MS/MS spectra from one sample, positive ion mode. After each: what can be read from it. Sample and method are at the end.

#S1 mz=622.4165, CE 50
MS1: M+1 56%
86.0963  100 [C5H12N+];
459.3657  76;
211.2195  69;
223.1261  66
Result: Ion formula probably C32H56N5O7+. This scan alone may not settle the call. (p = 0.70). Eluted at 2.1 min.

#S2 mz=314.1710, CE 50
70.0650  100 [C4H8N+];
169.1333  23 [C9H17N2O+];
72.0806  13 [C4H10N+];
86.0963  6 [C5H12N+];
120.0804  5 [C8H10N+];
197.1284  4 [C10H17N2O2+]
Result: Ion formula probably C14H24N3O5+. (p = 0.68) The spectrum may be mixed. Eluted at 2.1 min.

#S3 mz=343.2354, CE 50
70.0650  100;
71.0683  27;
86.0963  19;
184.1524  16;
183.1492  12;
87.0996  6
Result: Fragments with one fitting formula: 86.0963 C5H12N+, 70.0650 C4H8N+. No confident formula. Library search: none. The spectrum may be mixed. Eluted at 2.2 min.

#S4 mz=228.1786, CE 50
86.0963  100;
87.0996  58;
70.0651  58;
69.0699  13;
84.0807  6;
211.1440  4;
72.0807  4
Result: Composition C12H23N2O2+; not identified further. Class: Carboxylic acids and derivatives. What was isolated is the M+1 isotope of that ion. (p = 0.97). Eluted at 2.1 min.

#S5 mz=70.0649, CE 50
70.0650  100 [precursor];
43.0541  1 [C3H7+ (HCN lost)];
68.0493  1;
41.0384  1 [C3H5+ (CH3N lost)]
Result: Composition C4H8N+; not identified further. (p = 0.99). Eluted at 2.2 min.

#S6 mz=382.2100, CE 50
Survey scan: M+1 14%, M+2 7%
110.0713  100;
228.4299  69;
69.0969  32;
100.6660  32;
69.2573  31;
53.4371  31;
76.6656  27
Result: Composition C17H33KN3O4+; not identified further. This ion alone may not settle the call. Much of the strong signal is not assigned to this ion. Eluted at 2.1 min.

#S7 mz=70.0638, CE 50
70.0650  100 [precursor];
43.0542  1 [C3H7+ (HCN lost)];
68.0494  1;
41.0385  1 [C3H5+ (CH3N lost)]
Result: Ion formula probably C4H8N+. (p = 0.88). Eluted at 2.1 min.

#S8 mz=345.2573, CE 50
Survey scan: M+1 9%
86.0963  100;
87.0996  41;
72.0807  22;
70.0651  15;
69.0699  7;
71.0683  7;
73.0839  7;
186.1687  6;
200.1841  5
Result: Tentatively Leu-Ile-Val, CCC(C)C(NC(=O)C(N)CC(C)C)C(=O)NC(C(=O)O)C(C)C or a related isomer (C17H33N3O4, [M+H]+). What was isolated is the M+1 isotope of that ion. (p = 0.51). Eluted at 2.2 min.

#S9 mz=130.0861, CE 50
84.0443  100 [C4H6NO+ (C2H6O lost)];
84.0806  60 [C5H10N+ (CH2O2 lost)];
70.0650  29 [C4H8N+ (C2H4O2 lost)];
130.0859  17 [precursor];
56.0494  9 [C3H6N+ (C3H6O2 lost)]
Result: Tentatively Pipecolic acid, O=C(O)C1CCCCN1 (C6H11NO2, [M+H]+). Class: Carboxylic acids and derivatives. (p = 0.69) The spectrum may be mixed. Eluted at 2.2 min.
Chance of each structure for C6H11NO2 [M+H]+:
- Pipecolic acid, O=C(O)C1CCCCN1: 0.69
- something else: 0.31

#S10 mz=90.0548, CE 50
44.0494  100 [C2H6N+ (CH2O2 lost)]
Result: Tentatively Alanine, CC(N)C(=O)O (C3H7NO2, [M+H]+). Class: Carboxylic acids and derivatives. (p = 0.51). Eluted at 2.1 min.
Chance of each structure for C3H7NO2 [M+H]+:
- Alanine, CC(N)C(=O)O: 0.51
- Sarcosine, CNCC(=O)O: 0.13
- something else: 0.36

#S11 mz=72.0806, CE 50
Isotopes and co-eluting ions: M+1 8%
55.0541  100 [C4H7+ (NH3 lost)];
72.0807  95 [precursor];
57.0572  15
Result: Composition C4H10N+; not identified further. May be an in-source fragment. (p = 1.00). Eluted at 2.2 min.

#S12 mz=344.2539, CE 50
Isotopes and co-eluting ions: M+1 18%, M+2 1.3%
86.0963  100 [C5H12N+];
72.0807  14 [C4H10N+];
69.0698  8 [C5H9+];
199.1805  7 [C11H23N2O+];
185.1648  5 [C10H21N2O+]
Result: Tentatively Leu-Ile-Val, CCC(C)C(NC(=O)C(N)CC(C)C)C(=O)NC(C(=O)O)C(C)C or a related isomer (C17H33N3O4, [M+H]+). (p = 0.52). Eluted at 2.1 min.
Chance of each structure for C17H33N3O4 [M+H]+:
- Ile-Ile-Val, CCC(C)C(N)C(=O)NC(C(=O)NC(C(=O)O)C(C)C)C(C)CC: 0.08
- Leu-Ile-Val, CCC(C)C(NC(=O)C(N)CC(C)C)C(=O)NC(C(=O)O)C(C)C: 0.07
- Ile-Leu-Val, CCC(C)C(N)C(=O)NC(CC(C)C)C(=O)NC(C(=O)O)C(C)C: 0.06
- Leu-Leu-Val, CC(C)CC(N)C(=O)NC(CC(C)C)C(=O)NC(C(=O)O)C(C)C: 0.04
- something else: 0.75

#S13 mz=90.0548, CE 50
44.0494  100 [C2H6N+ (CH2O2 lost)]
Result: C3H8NO2+; most likely C3H7NO2 as [M+H]+. No structure assigned. Class: Carboxylic acids and derivatives. This scan alone may not settle the call. (p = 0.92). Eluted at 2.2 min.
Chance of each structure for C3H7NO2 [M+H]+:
- Alanine, CC(N)C(=O)O: 0.46
- Sarcosine, CNCC(=O)O: 0.12
- something else: 0.42

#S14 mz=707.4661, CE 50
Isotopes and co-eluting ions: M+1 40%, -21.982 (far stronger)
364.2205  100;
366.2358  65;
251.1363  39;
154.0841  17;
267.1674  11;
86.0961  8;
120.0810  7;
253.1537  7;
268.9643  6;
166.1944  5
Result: Fragments with one fitting formula: 120.0810 C8H10N+, 86.0961 C5H12N+. Ranked ion formulas (unconfirmed): C33H68N2NaO12+ (89% of fragment height). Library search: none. Eluted at 2.2 min.

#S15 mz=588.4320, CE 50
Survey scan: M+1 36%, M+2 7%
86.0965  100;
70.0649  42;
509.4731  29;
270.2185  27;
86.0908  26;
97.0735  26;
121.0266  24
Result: Fragments with one fitting formula: 86.0965 C5H12N+, 70.0649 C4H8N+. No confident formula. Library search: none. Eluted at 2.2 min.

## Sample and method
Species: Escherichia coli
Mass spectrometer: Thermo Orbitrap Exploris 240
Run details: dose: 4x MIC; material: culture supernatant; time: 2 h; strain: clinical isolate
Data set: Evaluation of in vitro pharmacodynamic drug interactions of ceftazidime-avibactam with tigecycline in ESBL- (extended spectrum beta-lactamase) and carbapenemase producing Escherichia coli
